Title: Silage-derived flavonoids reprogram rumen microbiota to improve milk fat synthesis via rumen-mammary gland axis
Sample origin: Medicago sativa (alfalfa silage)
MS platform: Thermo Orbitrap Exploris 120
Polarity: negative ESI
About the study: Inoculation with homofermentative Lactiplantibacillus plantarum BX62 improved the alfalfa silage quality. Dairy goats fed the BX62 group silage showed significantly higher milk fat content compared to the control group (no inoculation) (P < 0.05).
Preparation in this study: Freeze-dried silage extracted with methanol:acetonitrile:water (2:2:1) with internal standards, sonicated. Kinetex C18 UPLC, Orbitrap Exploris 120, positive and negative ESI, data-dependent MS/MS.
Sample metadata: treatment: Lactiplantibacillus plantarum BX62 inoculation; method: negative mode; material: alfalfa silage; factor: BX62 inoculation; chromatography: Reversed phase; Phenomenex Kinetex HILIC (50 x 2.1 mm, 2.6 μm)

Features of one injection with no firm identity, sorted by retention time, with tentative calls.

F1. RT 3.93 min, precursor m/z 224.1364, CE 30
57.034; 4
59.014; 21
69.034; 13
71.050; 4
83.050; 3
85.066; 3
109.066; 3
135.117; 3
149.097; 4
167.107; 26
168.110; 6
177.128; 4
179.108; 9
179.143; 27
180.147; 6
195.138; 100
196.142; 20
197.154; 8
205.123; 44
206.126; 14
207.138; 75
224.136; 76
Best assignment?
Tentatively the lipid FA 13:3;O (C13H20O3, [M-H]-). What was isolated is the M+1 isotope of that ion. Estimated probability 0.60.

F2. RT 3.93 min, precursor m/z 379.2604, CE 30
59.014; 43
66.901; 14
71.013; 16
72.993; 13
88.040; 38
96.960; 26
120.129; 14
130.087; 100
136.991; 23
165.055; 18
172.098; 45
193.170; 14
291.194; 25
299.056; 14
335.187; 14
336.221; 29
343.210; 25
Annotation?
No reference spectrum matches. Formula: undetermined. Low-mass fragments fit 172.098 C8H14NO3-, 130.087 C6H12NO2-, 88.040 C3H6NO2-, 72.993 C2HO3-, 71.013 C3H3O2-, 59.014 C2H3O2-.

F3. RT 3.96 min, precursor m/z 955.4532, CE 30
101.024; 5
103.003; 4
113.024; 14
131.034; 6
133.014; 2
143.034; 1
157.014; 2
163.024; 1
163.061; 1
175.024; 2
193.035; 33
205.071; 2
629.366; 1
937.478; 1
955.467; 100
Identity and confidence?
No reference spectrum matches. Formula: undetermined. Low-mass fragments fit 157.014 C6H5O5-, 131.034 C5H7O4-, 113.024 C5H5O3-, 103.003 C3H3O4-, 101.024 C4H5O3-. Possible markers: 113.024 (hexuronic acid or hexose fragment).

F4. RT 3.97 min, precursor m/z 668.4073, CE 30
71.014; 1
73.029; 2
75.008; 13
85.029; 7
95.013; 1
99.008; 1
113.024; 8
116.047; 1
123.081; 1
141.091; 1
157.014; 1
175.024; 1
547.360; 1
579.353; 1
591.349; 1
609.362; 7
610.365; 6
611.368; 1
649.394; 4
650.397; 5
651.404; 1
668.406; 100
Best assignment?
Tentative composition C36H59O11-. What was isolated is the M+1 isotope of that ion. Estimated probability 0.79.

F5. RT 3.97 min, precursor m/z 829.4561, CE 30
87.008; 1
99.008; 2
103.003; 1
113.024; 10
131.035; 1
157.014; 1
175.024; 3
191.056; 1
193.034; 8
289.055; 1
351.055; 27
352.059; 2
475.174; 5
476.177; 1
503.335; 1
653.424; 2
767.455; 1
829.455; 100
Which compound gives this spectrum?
Tentative composition C42H69O16-. Estimated probability 0.66.
Peak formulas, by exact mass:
- 99.008: C4H3O3-
- 103.003: C3H3O4-
- 113.024: C5H5O3-
- 175.024: C6H7O6-
- 193.034: C6H9O7-
- 289.055: C11H13O9-
- 351.055: C12H15O12-
- 653.424: C36H61O10-
- 767.455: C41H67O13- loss of CH2O3
- 829.455: C42H69O16- (precursor)

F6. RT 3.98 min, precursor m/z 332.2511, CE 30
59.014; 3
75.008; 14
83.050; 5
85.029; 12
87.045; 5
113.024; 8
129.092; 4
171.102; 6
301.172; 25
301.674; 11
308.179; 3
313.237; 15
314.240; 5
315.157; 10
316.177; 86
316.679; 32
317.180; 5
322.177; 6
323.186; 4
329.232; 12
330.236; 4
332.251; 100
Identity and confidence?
Ion formula C18H35O5-; adduct and structure open. What was isolated is the M+1 isotope of that ion. The spectrum may be mixed.

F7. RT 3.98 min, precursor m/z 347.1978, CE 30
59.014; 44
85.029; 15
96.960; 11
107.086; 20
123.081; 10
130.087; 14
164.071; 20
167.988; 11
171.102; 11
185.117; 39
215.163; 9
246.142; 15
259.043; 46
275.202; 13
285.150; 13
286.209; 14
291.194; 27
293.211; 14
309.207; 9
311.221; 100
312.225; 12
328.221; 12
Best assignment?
Likely formula C18H32O4 ([M+Cl]-, ion C18H32ClO4-). Estimated probability 0.81.
Peak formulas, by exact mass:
- 59.014: C2H3O2-
- 85.029: C4H5O2-
- 107.086: C8H11-
- 123.081: C8H11O-
- 171.102: C9H15O3-
- 185.117: C10H17O3-
- 275.202: C18H27O2- loss of H5ClO2
- 293.211: C18H29O3- loss of H3ClO
- 311.221: C18H31O4- loss of HCl

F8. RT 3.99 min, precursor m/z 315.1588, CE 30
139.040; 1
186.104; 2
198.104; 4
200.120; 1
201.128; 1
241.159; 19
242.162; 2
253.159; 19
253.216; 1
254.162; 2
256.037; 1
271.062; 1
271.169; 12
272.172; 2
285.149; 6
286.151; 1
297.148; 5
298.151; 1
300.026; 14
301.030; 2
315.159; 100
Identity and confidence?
[M-H]- of C19H24O4; best candidate, uncertain: Capillartemisin A, CC(C)=CCc1cc(C=CC(=O)O)cc(CC=C(C)CO)c1O. Estimated probability 0.53.
Peak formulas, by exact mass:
- 139.040: C7H7O3-
- 198.104: C14H14O-•
- 201.128: C14H17O-
- 241.159: C17H21O- loss of C2H2O3
- 253.159: C18H21O- loss of CH2O3
- 271.169: C18H23O2- loss of CO2
- 285.149: C18H21O3- loss of CH2O
- 297.148: C19H21O3- loss of H2O
- 315.159: C19H23O4- (precursor)
Possible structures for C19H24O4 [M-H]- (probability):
- Capillartemisin A, CC(C)=CCc1cc(C=CC(=O)O)cc(CC=C(C)CO)c1O 53%
- CC(C)=CCc1cc(C=CC(=O)O)cc2c1OC(C(C)CO)C2 6%
- not listed 41%
